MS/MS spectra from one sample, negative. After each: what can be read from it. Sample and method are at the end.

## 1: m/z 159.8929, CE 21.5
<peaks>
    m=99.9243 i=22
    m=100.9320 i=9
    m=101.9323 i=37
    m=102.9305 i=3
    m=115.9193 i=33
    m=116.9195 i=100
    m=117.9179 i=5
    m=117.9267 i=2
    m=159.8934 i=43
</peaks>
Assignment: Likely inorganic or metal-containing ion. The spectrum may be mixed. Observed at 38.3 min.

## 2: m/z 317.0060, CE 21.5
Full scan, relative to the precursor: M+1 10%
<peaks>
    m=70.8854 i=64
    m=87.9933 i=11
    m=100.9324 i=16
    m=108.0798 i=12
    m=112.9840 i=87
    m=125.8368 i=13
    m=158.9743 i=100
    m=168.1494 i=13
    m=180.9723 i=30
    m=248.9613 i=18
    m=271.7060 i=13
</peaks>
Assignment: Likely inorganic or metal-containing ion. Observed at 38.3 min.

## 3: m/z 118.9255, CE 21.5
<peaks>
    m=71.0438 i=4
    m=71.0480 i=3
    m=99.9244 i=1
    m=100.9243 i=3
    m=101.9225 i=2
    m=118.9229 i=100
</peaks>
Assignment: Likely inorganic or metal-containing ion. This scan alone may not settle the call. The spectrum may be mixed. Observed at 38.3 min.

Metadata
Species: Solanum lycopersicum
Mass spectrometer: Thermo Q Exactive Plus Orbitrap
This injection: material: roots; extract: isopropanol/chloroform/methanol lipid extraction; treatment: control (no waterlogging); method: C30 reversed phase, negative mode; strain: Moneymaker; chromatography: Reversed phase; Thermo Accucore C30 (150 x 2.1mm,2.6um)
Data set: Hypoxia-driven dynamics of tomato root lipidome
